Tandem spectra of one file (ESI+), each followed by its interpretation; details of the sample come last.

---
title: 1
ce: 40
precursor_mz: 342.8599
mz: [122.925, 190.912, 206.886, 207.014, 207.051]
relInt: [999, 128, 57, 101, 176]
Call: Likely inorganic or metal-containing ion. Confidence 0.80. Elutes at 37 s.

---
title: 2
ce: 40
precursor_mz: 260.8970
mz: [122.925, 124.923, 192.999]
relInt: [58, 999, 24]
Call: Likely inorganic or metal-containing ion. Confidence 0.65. Elutes at 37 s.

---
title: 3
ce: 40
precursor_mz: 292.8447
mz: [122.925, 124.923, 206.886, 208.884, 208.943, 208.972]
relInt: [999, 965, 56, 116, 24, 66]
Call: Likely inorganic or metal-containing ion. Confidence 0.80. Elutes at 37 s.

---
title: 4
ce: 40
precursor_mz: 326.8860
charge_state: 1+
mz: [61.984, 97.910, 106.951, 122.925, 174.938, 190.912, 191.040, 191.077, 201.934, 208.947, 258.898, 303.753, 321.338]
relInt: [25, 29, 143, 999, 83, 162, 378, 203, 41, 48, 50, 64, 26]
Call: Likely inorganic or metal-containing ion. Confidence 0.80. Elutes at 37 s.

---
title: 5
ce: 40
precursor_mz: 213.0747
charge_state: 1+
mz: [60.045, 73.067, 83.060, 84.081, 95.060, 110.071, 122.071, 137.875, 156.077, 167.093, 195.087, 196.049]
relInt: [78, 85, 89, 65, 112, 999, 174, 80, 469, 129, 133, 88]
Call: [M+K]+ of C6H14N4O2, probably Arginine, NC(N)=NCCCC(N)C(=O)O. Class: Carboxylic acids and derivatives. Another ion of the same compound would help confirm this. Confidence 0.80. Elutes at 38 s.
Peaks:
m/z 60.045 C2H6NO+
m/z 83.060 C4H7N2+
m/z 84.081 C5H10N+
m/z 95.060 C5H7N2+
m/z 110.071 C5H8N3+
m/z 122.071 C6H8N3+ loss of H6KNO2
m/z 156.077 C6H10N3O2+ loss of H4KN
m/z 196.049 C6H11KN3O2+ loss of NH3

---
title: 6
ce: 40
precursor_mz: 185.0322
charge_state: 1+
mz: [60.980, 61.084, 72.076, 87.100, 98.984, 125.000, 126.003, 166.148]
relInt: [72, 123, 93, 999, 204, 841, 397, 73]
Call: The ion is C5H10KN2O3+. Another ion of the same compound would help confirm this. Elutes at 39 s.

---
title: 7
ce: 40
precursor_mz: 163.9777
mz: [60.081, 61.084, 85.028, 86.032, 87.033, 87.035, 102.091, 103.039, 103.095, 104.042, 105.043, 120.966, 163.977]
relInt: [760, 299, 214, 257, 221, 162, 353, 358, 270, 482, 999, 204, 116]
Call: Tentative composition C2H7KNO3S+. Another ion of the same compound would help confirm this. Elutes at 39 s.

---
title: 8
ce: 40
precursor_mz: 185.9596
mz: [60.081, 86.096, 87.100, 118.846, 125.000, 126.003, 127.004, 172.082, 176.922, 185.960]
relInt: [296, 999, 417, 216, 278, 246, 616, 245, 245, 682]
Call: No annotation. Elutes at 39 s.

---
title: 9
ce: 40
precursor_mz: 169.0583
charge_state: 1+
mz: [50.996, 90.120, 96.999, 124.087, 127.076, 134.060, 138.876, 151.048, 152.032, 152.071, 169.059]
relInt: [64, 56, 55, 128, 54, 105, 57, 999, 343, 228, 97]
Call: Tentatively Glutamine, NC(=O)CCC(N)C(=O)O (C5H10N2O3, [M+Na]+). Confidence 0.66. Elutes at 39 s.
Ranked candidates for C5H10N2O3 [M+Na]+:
Glutamine, NC(=O)CCC(N)C(=O)O, p=0.66
something else, p=0.34
Peaks:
m/z 151.048 C5H8N2NaO2+ loss of H2O
m/z 152.032 C5H7NNaO3+ loss of NH3
m/z 169.059 C5H10N2NaO3+ (precursor)

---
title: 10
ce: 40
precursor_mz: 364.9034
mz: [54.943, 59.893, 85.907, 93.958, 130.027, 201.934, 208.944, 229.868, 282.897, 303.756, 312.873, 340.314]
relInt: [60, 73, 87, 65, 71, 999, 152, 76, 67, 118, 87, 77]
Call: Likely inorganic or metal-containing ion. Confidence 0.65. Elutes at 39 s.

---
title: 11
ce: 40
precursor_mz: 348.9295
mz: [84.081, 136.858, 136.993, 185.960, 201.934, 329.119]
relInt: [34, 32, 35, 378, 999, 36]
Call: Likely inorganic or metal-containing ion. Confidence 0.80. Elutes at 39 s.

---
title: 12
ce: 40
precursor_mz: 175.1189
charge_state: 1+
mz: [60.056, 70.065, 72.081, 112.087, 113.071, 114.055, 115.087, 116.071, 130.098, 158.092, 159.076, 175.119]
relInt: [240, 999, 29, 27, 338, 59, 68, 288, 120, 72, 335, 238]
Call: [M+H]+ of C6H14N4O2, probably Arginine, NC(N)=NCCCC(N)C(=O)O. Class: Carboxylic acids and derivatives. Confidence 0.88. Elutes at 39 s.
Ranked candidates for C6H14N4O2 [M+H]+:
Arginine, NC(N)=NCCCC(N)C(=O)O, p=0.88
something else, p=0.12
Peaks:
m/z 70.065 C4H8N+
m/z 113.071 C5H9N2O+ loss of CH6N2O
m/z 114.055 C5H8NO2+ loss of CH7N3
m/z 115.087 C5H11N2O+ loss of CH4N2O
m/z 116.071 C5H10NO2+ (*CCCC(N)C(=O)O)
m/z 130.098 C5H12N3O+ loss of CH3NO
m/z 158.092 C6H12N3O2+ loss of NH3
m/z 175.119 C6H15N4O2+ (precursor)

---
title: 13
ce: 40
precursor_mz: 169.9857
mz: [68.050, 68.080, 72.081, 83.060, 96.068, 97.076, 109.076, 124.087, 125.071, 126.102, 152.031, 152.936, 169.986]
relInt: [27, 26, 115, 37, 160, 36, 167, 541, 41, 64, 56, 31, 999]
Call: Not annotated. Elutes at 40 s.

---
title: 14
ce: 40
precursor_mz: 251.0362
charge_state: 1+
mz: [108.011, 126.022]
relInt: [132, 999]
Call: The ion is C4H15N2O6S2+. Confidence 0.94. Elutes at 40 s.
Peaks:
m/z 108.011 C2H6NO2S+
m/z 126.022 C2H8NO3S+

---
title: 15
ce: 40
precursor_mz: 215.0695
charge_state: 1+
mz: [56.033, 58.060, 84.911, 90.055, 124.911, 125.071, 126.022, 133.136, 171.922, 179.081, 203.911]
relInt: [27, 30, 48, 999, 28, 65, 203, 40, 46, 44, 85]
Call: Fragments with one fitting formula: 125.071 C6H9N2O+, 90.055 C3H8NO2+. Tentative formulas, best first: C5H15N2O5S+ 0.11. Elutes at 40 s.

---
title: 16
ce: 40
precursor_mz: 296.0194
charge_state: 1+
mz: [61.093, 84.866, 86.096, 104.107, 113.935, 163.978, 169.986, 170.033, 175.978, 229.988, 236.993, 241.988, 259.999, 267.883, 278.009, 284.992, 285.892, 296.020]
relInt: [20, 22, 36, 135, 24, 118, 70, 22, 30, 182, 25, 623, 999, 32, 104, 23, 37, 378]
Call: Likely formula C7H15NO7S ([M+K]+, ion C7H15KNO7S+). Another ion of the same compound would help confirm this. Confidence 0.90. Elutes at 41 s.
Peaks:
m/z 104.107 C5H14NO+
m/z 163.978 C2H7KNO3S+
m/z 169.986 C4H5KNO4+
m/z 229.988 C6H9KNO4S+ loss of CH6O3
m/z 241.988 C7H9KNO4S+ loss of 3 H2O
m/z 259.999 C7H11KNO5S+ loss of 2 H2O
m/z 278.009 C7H13KNO6S+ loss of H2O
m/z 296.020 C7H15KNO7S+ (precursor)

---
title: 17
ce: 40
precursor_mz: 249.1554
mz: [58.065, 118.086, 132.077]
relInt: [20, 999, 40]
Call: Tentative composition C9H21N4O4+. Confidence 0.56. Elutes at 41 s.
Peaks:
m/z 118.086 C5H12NO2+
m/z 132.077 C4H10N3O2+

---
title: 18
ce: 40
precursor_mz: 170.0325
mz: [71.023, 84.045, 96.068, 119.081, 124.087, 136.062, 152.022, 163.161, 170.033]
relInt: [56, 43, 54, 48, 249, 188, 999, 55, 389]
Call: [M+K]+ of C4H9N3O2, probably Creatine, CN(CC(=O)O)C(=N)N. Class: Carboxylic acids and derivatives. Another ion of the same compound would help confirm this. Confidence 0.74. Elutes at 41 s.
Peaks:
m/z 71.023 C2H3N2O+ loss of C2H6KNO
m/z 84.045 C4H6NO+ loss of H3KN2O
m/z 152.022 C4H7KN3O+ loss of H2O
m/z 170.033 C4H9KN3O2+ (precursor)

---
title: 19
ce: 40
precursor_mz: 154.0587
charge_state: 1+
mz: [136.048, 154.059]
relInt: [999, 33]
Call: Likely formula C4H9N3O2 ([M+Na]+, ion C4H9N3NaO2+). Class: Carboxylic acids and derivatives. Confidence 0.86. Elutes at 41 s.
Ranked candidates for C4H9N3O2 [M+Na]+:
Creatine, CN(CC(=O)O)C(=N)N, p=0.22
2-carbamimidamidopropanoic acid, CC(NC(=N)N)C(=O)O, p=0.05
something else, p=0.73
Peaks:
m/z 136.048 C4H7N3NaO+ loss of H2O
m/z 154.059 C4H9N3NaO2+ (precursor)

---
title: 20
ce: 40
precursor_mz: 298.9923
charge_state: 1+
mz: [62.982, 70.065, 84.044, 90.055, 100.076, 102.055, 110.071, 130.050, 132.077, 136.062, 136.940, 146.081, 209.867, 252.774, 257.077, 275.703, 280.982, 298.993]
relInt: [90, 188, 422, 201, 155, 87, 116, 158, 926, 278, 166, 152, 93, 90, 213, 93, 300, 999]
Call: Precursor loses H2O to 280.982, C6H10O5 to 136.940. Fragments with one fitting formula: 90.055 C3H8NO2+, 84.044 C4H6NO+, 70.065 C4H8N+. Possible markers: 84.044 (glutamate or glutamine fragment), 70.065 (proline immonium). Elutes at 41 s.

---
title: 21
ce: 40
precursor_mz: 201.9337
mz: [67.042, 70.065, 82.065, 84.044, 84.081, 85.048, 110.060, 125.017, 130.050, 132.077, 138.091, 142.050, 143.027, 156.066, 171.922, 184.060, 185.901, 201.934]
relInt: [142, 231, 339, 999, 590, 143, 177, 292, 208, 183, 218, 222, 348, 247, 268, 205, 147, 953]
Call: Unknown. Elutes at 42 s.

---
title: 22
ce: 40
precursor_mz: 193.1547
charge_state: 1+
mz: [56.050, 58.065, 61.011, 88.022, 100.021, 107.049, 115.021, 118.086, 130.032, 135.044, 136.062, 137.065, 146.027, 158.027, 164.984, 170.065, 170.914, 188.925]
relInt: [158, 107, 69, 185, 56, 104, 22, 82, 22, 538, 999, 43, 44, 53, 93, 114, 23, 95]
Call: Fragments with one fitting formula: 118.086 C5H12NO2+, 58.065 C3H8N+. The spectrum may be mixed. Elutes at 42 s.

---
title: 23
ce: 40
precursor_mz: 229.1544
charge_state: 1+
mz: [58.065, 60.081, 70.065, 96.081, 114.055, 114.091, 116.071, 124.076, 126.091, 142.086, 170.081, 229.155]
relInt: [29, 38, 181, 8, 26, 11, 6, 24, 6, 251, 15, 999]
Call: [M]+ of C11H21N2O3, probably Tmap, CC(C(=O)N1CCCC1C(=O)[O-])[N+](C)(C)C. Class: Carboxylic acids and derivatives. Confidence 0.71. Elutes at 42 s.
Ranked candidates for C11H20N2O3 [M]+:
Tmap, CC(C(=O)N1CCCC1C(=O)[O-])[N+](C)(C)C, p=0.71
something else, p=0.29
Peaks:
m/z 58.065 C3H8N+
m/z 60.081 C3H10N+ protonated trimethylamine
m/z 70.065 C4H8N+ pyrrolinium (proline/pyrrolidine immonium)
m/z 114.055 C5H8NO2+
m/z 114.091 C6H12NO+
m/z 124.076 C7H10NO+
m/z 142.086 C7H12NO2+ loss of C4H9NO
m/z 170.081 C8H12NO3+ loss of C3H9N
m/z 229.155 C11H21N2O3+ (precursor)

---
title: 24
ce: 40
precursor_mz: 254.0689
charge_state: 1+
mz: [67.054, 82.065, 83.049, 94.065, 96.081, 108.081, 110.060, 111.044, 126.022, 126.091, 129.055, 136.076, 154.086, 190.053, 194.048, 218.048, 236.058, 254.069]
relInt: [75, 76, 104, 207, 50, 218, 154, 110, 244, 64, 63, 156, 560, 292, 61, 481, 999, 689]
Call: Likely formula C8H15NO6S ([M+H]+, ion C8H16NO6S+). Confidence 0.79. Elutes at 42 s.
Peaks:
m/z 67.054 C5H7+
m/z 82.065 C5H8N+
m/z 83.049 C5H7O+
m/z 94.065 C6H8N+
m/z 96.081 C6H10N+
m/z 108.081 C7H10N+
m/z 110.060 C6H8NO+
m/z 111.044 C6H7O2+
m/z 126.022 C2H8NO3S+
m/z 126.091 C7H12NO+
m/z 129.055 C6H9O3+
m/z 136.076 C8H10NO+
m/z 154.086 C8H12NO2+ loss of H4O4S
m/z 190.053 C7H12NO3S+ loss of CH2O2 + H2O
m/z 194.048 C6H12NO4S+ loss of C2H4O2
m/z 218.048 C8H12NO4S+ loss of 2 H2O
m/z 236.058 C8H14NO5S+ loss of H2O
m/z 254.069 C8H16NO6S+ (precursor)

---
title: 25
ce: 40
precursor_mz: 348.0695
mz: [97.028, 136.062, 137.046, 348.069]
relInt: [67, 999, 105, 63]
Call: [M+H]+ of C10H14N5O7P; probably adenosine 5'-monophosphate, Nc1ncnc2c1ncn2C1OC(COP(=O)(O)O)C(O)C1O or a near isomer. Class: Purine nucleotides. Confidence 0.85. Elutes at 43 s.
Ranked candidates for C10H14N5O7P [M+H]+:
adenosine 5'-monophosphate, Nc1ncnc2c1ncn2C1OC(COP(=O)(O)O)C(O)C1O, p=0.45
3'-AMP, Nc1ncnc2c1ncn2C1OC(CO)C(OP(=O)(O)O)C1O, p=0.03
something else, p=0.52
Peaks:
m/z 97.028 C5H5O2+
m/z 136.062 C5H6N5+
m/z 137.046 C5H5N4O+
m/z 348.069 C10H15N5O7P+ (precursor)

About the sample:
Organism: Homo sapiens
MS platform: Thermo Q Exactive HF-X Orbitrap
Material: monocytes (cultured cells)
Method: reversed phase C18, positive mode
Treatment: beta-glucan
Sample: sample source: Cultured cells; chromatography: Reversed phase; ACQUITY UPLC BEH C18 (100 x 2.1mm,1.7um)
Title: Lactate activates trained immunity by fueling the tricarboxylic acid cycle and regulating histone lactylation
